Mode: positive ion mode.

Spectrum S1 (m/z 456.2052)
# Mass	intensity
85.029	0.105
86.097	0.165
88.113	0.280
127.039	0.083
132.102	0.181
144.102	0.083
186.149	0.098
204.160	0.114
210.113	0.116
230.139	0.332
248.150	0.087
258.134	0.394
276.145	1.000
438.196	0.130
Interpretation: Ion C18H34NO12+, likely [M+H]+ of C18H33NO12; structure open. A better scan would help confirm this. Observed at 0.6 min.
Structure candidates for C18H33NO12 [M+H]+, most likely first: 0.08 CC(C)CC(NCC1(O)OC(CO)C(OC2OC(CO)C(O)C(O)C2O)C1O)C(=O)O; 0.07 CC(C)CC(NCC1(O)OCC(O)C(OC2OC(CO)C(O)C(O)C2O)C1O)C(=O)O; 0.85 other
Peak assignments: 85.029 C4H5O2+; 86.097 C5H12N+; 88.113 C5H14N+; 127.039 C6H7O3+; 132.102 C6H14NO2+; 144.102 C7H14NO2+; 186.149 C10H20NO2+; 204.160 C10H22NO3+; 210.113 C11H16NO3+; 230.139 C11H20NO4+; 248.150 C11H22NO5+; 258.134 C12H20NO5+ loss of C6H14O7; 276.145 C12H22NO6+ loss of C6H12O6; 438.196 C18H32NO11+ loss of H2O

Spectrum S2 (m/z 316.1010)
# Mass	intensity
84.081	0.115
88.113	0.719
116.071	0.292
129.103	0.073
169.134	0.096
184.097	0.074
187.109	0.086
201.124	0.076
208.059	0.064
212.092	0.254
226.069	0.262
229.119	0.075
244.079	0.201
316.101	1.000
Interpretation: [M+Na]+ of C11H19NO8; probably N-Acetylmuramic Acid, CC(=O)NC1C(O)OC(CO)C(O)C1OC(C)C(=O)O or a near isomer. Likely class: Organooxygen compounds. Observed at 0.6 min.
Structure candidates for C11H19NO8 [M+Na]+, most likely first: 0.53 N-Acetylmuramic Acid, CC(=O)NC1C(O)OC(CO)C(O)C1OC(C)C(=O)O; 0.03 2-Acetamido-4-O-(1-carboxyethyl)-2-deoxyglucose, CC(=O)NC1C(O)OC(CO)C(OC(C)C(=O)O)C1O; 0.03 CC(=O)NC1C(O)OC(CO)C(O)C1OC(=O)C(C)O; 0.41 other
Peak assignments: 84.081 C5H10N+; 88.113 C5H14N+; 116.071 C5H10NO2+; 184.097 C9H14NO3+ loss of C2H5NaO5; 208.059 C8H11NNaO4+ loss of C3H8O4; 212.092 C10H14NO4+ loss of CH5NaO4; 226.069 C8H13NNaO5+ loss of C3H6O3; 244.079 C8H15NNaO6+ loss of C3H4O2; 316.101 C11H19NNaO8+ (precursor)

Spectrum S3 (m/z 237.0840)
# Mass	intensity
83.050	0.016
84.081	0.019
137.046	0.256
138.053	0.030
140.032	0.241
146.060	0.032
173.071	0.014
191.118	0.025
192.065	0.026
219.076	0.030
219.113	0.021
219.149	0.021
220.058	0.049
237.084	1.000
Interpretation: Neutral losses: NH3 to 220.058. By mass alone: 84.081 C5H10N+, 83.050 C5H7O+. Observed at 0.7 min.

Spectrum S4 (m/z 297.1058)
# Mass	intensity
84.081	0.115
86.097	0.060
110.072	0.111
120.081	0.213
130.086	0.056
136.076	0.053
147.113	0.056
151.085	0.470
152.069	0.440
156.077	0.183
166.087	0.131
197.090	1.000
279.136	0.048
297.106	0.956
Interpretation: Ion C11H18N2NaO6+, likely [M+Na]+ of C11H18N2O6; structure open. Likely class: Carboxylic acids and derivatives. Observed at 0.7 min.
Peak assignments: 84.081 C5H10N+; 86.097 C5H12N+; 120.081 C8H10N+ loss of C3H8NNaO6; 130.086 C6H12NO2+ loss of C5H6NNaO4; 136.076 C8H10NO+ loss of C3H8NNaO5; 147.113 C6H15N2O2+ loss of C5H3NaO4; 151.085 C6H12N2NaO+ loss of C5H6O5; 152.069 C6H11NNaO2+ loss of C5H7NO4; 166.087 C9H12NO2+ loss of C2H6NNaO4; 197.090 C7H14N2NaO3+ loss of C4H4O3; 297.106 C11H18N2NaO6+ (precursor)

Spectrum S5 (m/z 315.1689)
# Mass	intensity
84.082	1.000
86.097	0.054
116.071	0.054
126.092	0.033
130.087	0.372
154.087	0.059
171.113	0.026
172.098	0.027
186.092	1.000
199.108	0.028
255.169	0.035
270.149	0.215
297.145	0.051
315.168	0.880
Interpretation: By mass alone: 154.087 C8H12NO2+, 130.087 C6H12NO2+, 116.071 C5H10NO2+, 86.097 C5H12N+, 84.082 C5H10N+. Commonly read as 84.082 (lysine or pipecolate immonium), though other structures fit. Observed at 0.7 min.

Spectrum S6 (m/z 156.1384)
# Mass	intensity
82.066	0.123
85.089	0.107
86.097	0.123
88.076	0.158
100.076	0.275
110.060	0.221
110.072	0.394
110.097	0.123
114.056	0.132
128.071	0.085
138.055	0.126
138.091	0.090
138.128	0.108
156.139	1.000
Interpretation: Ion formula C9H18NO+; adduct and structure open. Observed at 0.7 min.
Peak assignments: 82.066 C5H8N+ loss of C4H10O; 86.097 C5H12N+ loss of C4H6O; 88.076 C4H10NO+ loss of C5H8; 100.076 C5H10NO+ loss of C4H8; 110.097 C7H12N+ loss of C2H6O; 138.128 C9H16N+ loss of H2O; 156.139 C9H18NO+ (precursor)

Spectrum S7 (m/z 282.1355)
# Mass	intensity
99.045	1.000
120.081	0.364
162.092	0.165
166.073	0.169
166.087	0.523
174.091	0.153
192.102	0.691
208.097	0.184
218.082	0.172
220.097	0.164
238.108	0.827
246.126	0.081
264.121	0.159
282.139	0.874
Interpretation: By mass alone: 120.081 C8H10N+, 99.045 C5H7O2+. Commonly read as 120.081 (phenylalanine immonium), though other structures fit. Observed at 0.8 min.

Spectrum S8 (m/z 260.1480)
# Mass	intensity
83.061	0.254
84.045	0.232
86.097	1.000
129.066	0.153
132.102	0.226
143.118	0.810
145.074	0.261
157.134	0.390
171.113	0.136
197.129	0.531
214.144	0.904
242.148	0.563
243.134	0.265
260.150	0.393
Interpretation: Tentative composition C12H22NO5+. Observed at 0.8 min.

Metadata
Source: Mus musculus
Instrument: Q Exactive
Study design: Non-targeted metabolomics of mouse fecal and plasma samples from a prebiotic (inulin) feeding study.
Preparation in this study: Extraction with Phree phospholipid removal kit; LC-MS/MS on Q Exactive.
This injection: treatment: inulin prebiotic; material: feces; extract: Phree phospholipid removal kit
Data set: Plasma and Fecal Samples
